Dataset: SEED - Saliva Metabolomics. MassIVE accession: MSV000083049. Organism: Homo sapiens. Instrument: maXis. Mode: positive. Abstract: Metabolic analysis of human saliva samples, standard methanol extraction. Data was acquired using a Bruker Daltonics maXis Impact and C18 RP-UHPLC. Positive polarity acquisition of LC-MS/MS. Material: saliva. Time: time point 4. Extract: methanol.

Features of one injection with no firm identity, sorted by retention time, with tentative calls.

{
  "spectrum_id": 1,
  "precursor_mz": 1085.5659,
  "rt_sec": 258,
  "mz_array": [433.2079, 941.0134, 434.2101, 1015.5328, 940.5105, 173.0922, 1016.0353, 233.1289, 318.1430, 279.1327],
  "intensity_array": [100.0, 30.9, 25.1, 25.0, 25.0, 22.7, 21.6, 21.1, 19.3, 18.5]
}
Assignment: No confident formula. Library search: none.

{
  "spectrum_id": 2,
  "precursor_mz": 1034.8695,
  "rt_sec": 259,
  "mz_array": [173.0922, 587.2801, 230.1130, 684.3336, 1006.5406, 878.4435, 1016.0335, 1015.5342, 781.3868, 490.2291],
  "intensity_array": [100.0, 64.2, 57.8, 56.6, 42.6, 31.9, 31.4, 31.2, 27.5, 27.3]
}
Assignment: No confident formula. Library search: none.

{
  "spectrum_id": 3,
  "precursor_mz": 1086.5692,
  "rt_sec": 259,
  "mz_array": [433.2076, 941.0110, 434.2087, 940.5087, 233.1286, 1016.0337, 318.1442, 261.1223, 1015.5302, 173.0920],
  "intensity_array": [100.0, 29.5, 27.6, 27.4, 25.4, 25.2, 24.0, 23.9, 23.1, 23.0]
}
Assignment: Losses from the precursor: C6H10O4 to 940.5087. No confident formula. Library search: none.

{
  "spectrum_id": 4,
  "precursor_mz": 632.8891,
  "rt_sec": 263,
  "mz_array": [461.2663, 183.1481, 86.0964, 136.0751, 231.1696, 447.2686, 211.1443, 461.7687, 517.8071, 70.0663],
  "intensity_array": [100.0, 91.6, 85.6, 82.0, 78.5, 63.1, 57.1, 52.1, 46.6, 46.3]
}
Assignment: By mass alone: 86.0964 C5H12N+, 70.0663 C4H8N+. Possible markers: 86.0964 (leucine or isoleucine immonium), 70.0663 (proline immonium). No confident formula. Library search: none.

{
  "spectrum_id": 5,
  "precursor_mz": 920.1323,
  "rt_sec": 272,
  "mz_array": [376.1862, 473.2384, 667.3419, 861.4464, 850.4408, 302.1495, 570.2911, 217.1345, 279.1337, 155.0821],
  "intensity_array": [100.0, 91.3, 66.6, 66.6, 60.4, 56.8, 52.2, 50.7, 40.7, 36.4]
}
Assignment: No confident formula. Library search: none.

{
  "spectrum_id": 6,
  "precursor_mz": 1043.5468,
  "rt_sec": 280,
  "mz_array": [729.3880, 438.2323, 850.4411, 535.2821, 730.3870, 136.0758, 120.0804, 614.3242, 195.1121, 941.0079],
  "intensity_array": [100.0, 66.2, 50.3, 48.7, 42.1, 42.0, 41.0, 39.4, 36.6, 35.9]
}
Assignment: No confident formula. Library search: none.

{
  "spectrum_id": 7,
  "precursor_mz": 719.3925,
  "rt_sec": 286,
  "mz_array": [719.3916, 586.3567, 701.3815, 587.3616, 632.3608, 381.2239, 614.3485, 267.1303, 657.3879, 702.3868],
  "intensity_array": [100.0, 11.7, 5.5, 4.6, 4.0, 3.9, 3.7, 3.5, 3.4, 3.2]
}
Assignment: Losses from the precursor: H2O to 701.3815. No confident formula. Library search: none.

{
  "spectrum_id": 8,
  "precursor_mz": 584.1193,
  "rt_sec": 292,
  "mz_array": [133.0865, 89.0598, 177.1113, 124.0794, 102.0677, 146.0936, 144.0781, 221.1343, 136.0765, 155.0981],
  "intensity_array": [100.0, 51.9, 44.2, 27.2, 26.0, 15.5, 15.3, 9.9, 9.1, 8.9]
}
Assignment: By mass alone: 89.0598 C4H9O2+. Possible markers: 89.0598 (polyethylene glycol unit). No confident formula. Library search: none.

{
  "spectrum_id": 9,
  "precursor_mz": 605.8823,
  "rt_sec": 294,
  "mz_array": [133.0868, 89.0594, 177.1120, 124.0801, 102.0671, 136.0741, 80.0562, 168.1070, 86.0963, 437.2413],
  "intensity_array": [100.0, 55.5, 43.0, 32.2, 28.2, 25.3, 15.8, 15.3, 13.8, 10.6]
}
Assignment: By mass alone: 133.0868 C6H13O3+, 89.0594 C4H9O2+, 86.0963 C5H12N+. Possible markers: 133.0868 (polyethylene glycol unit), 89.0594 (polyethylene glycol unit). No confident formula. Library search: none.

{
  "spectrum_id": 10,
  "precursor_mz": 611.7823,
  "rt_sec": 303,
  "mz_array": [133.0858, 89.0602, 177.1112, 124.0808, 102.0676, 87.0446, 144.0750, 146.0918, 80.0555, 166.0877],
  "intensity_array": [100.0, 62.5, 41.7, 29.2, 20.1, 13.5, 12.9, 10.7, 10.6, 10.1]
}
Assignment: By mass alone: 166.0877 C9H12NO2+, 146.0918 C5H12N3O2+, 89.0602 C4H9O2+, 87.0446 C4H7O2+. Possible markers: 89.0602 (polyethylene glycol unit). No confident formula. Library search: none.

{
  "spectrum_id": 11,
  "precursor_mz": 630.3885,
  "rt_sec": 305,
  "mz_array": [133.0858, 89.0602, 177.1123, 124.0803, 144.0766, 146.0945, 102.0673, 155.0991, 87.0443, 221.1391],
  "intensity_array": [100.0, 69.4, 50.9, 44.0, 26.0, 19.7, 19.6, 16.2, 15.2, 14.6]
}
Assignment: By mass alone: 89.0602 C4H9O2+, 87.0443 C4H7O2+. Possible markers: 89.0602 (polyethylene glycol unit). No confident formula. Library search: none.

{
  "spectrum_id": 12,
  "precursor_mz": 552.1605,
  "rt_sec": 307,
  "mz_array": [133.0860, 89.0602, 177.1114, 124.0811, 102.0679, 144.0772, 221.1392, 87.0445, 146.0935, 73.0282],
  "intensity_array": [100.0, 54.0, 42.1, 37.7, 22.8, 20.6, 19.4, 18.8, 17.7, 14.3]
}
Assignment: By mass alone: 89.0602 C4H9O2+, 87.0445 C4H7O2+, 73.0282 C3H5O2+. Possible markers: 89.0602 (polyethylene glycol unit). No confident formula. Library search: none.

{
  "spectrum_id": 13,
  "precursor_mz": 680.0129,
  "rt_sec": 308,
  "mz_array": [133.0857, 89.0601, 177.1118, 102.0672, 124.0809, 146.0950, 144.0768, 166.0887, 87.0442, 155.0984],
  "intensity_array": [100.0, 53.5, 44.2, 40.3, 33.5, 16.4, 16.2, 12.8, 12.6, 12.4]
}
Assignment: By mass alone: 89.0601 C4H9O2+, 87.0442 C4H7O2+. Possible markers: 89.0601 (polyethylene glycol unit). No confident formula. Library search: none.

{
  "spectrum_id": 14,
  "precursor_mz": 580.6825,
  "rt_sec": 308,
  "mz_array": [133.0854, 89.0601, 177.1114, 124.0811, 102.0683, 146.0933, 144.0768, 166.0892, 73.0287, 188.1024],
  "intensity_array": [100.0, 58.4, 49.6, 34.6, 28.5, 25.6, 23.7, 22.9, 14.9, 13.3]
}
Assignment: By mass alone: 89.0601 C4H9O2+, 73.0287 C3H5O2+. Possible markers: 89.0601 (polyethylene glycol unit). No confident formula. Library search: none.

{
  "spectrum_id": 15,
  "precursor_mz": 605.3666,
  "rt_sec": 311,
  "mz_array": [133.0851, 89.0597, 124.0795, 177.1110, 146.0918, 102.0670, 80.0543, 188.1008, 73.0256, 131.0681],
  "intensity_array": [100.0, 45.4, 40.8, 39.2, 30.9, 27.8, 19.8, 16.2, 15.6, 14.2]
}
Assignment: Best ion formula, uncertain: C27H57O14+.
Structure candidates for C27H56O14 [M+H]+, most likely first: COCCOCCOCCOCCOCCOCCOCCOCCOCCOCCOCCOCCOCCO: 0.39; other: 0.61
Annotated peaks: 177.1110 C8H17O4+; 133.0851 C6H13O3+; 89.0597 C4H9O2+
